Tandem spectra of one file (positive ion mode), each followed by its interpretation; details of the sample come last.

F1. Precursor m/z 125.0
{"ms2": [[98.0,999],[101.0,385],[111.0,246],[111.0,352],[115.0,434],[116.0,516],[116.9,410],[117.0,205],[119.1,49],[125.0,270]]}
Reads as inorganic or metal-containing ion. Eluted at 414 s.

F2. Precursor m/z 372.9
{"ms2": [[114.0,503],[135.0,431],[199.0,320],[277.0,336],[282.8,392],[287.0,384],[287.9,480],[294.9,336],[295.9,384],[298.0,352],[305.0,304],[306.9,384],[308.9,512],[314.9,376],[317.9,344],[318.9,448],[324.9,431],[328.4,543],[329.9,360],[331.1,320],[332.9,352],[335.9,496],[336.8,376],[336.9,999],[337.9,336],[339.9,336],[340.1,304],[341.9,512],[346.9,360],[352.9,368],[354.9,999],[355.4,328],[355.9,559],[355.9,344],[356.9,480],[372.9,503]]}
Reads as inorganic or metal-containing ion. Eluted at 393 s.

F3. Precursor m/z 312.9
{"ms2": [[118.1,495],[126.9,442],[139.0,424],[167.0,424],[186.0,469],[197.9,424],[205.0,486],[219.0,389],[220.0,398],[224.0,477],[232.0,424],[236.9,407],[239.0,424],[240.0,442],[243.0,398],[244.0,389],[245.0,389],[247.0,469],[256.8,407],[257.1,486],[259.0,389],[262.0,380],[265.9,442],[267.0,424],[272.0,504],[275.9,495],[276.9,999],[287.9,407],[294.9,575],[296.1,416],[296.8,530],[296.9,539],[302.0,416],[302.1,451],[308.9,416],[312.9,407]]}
Reads as inorganic or metal-containing ion. Eluted at 346 s.

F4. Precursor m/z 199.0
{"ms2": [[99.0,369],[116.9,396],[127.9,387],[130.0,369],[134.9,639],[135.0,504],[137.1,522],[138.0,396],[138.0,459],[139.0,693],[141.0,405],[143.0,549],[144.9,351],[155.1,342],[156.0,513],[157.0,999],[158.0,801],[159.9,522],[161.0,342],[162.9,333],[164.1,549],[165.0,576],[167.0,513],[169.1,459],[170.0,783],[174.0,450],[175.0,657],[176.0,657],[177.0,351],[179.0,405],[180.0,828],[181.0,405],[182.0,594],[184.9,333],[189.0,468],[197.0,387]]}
Reads as inorganic or metal-containing ion. Eluted at 380 s.

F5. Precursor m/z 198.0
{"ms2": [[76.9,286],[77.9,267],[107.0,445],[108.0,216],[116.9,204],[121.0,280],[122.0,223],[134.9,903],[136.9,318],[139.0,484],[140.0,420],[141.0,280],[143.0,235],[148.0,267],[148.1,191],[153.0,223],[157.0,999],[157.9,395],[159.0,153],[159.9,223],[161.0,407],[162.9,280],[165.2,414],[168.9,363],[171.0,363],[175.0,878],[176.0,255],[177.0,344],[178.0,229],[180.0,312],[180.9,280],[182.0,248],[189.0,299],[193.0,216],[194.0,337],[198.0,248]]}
Reads as inorganic or metal-containing ion. Eluted at 414 s.

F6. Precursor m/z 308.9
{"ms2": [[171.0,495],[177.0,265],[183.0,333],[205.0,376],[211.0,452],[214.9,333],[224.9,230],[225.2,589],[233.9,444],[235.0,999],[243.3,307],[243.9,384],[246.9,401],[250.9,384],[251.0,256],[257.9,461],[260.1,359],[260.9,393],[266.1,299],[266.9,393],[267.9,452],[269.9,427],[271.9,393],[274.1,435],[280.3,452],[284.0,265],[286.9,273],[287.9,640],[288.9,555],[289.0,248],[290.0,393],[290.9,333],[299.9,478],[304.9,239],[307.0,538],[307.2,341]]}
Reads as inorganic or metal-containing ion. Eluted at 379 s.

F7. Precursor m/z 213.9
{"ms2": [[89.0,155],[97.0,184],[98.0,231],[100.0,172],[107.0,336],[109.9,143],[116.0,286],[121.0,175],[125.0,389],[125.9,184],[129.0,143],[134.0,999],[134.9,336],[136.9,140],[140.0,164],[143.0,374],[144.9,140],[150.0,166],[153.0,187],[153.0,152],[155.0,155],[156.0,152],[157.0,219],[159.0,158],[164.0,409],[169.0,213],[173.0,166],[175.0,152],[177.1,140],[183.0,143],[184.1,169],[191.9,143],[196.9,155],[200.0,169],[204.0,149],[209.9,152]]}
Reads as inorganic or metal-containing ion. Eluted at 394 s.

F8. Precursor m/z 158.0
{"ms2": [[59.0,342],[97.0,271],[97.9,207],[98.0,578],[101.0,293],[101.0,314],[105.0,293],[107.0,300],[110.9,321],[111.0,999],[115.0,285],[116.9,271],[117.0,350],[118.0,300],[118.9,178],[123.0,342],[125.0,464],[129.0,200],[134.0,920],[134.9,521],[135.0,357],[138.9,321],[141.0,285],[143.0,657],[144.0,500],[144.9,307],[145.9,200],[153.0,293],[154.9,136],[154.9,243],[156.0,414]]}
Reads as inorganic or metal-containing ion. Eluted at 295 s.

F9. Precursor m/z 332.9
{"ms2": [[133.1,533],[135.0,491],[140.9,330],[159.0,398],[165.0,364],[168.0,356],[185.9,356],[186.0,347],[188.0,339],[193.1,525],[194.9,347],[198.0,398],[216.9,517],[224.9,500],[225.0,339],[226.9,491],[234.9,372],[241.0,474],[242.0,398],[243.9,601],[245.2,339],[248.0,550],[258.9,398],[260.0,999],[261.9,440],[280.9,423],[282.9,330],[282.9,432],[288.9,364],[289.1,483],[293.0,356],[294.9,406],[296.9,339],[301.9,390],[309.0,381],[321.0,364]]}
Reads as inorganic or metal-containing ion. Eluted at 294 s.

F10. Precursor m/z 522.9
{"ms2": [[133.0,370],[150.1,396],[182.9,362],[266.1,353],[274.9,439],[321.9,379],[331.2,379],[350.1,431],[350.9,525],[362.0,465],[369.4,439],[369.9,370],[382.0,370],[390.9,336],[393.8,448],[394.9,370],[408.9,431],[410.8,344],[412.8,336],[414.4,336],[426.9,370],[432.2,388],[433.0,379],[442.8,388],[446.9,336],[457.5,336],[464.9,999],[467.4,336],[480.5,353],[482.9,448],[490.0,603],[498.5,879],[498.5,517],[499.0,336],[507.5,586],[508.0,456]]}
Reads as inorganic or metal-containing ion. Eluted at 284 s.

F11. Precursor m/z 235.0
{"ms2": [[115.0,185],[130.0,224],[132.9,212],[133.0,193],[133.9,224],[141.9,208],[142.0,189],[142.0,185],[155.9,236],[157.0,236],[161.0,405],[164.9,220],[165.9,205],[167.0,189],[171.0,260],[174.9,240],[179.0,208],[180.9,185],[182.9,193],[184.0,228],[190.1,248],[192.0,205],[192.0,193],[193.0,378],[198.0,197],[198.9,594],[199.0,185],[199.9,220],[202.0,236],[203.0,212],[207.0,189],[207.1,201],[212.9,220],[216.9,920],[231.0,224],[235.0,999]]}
Reads as inorganic or metal-containing ion. Eluted at 266 s.

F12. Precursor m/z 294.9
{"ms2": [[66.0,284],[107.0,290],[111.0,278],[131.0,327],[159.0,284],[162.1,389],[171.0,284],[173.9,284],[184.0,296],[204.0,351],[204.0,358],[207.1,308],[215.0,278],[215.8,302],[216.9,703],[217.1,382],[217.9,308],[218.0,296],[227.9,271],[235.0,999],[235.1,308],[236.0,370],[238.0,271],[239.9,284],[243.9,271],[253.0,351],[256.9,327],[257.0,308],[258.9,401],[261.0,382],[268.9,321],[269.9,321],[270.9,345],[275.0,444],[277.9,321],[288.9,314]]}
Reads as inorganic or metal-containing ion. Eluted at 269 s.

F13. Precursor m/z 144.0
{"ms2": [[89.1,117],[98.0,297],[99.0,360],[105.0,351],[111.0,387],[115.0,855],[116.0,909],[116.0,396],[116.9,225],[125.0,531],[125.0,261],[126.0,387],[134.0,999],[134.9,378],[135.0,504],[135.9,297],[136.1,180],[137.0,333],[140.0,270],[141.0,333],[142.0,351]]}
Reads as inorganic or metal-containing ion. Eluted at 292 s.

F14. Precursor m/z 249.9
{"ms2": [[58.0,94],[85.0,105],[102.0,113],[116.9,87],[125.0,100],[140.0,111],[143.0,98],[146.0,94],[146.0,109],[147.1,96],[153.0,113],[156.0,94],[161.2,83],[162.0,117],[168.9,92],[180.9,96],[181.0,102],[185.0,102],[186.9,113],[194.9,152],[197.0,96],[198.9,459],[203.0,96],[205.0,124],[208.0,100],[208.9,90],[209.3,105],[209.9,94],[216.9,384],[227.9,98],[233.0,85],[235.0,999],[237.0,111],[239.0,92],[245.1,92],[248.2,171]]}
Reads as inorganic or metal-containing ion. Eluted at 383 s.

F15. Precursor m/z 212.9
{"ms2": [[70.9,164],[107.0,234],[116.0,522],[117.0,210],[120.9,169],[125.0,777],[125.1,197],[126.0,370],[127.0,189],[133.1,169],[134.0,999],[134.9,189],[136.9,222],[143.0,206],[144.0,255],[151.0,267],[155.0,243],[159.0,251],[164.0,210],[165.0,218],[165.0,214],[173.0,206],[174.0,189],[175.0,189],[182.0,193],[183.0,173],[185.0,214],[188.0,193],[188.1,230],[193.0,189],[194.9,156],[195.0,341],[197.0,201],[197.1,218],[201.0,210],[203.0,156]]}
Reads as inorganic or metal-containing ion. Eluted at 395 s.

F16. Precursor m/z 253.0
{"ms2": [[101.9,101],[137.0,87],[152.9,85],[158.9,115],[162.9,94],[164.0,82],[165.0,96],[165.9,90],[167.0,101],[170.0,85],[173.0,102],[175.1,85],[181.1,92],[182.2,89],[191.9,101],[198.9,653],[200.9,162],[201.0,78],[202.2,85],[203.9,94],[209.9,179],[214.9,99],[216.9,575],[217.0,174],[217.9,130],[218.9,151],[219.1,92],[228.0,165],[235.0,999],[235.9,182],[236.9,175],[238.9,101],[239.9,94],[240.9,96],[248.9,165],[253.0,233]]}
Reads as inorganic or metal-containing ion. Eluted at 427 s.

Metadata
Organism or sample type: Mus musculus
MS platform: maXis
Material: serum
Data set: Autism MIA mouse model 20140808
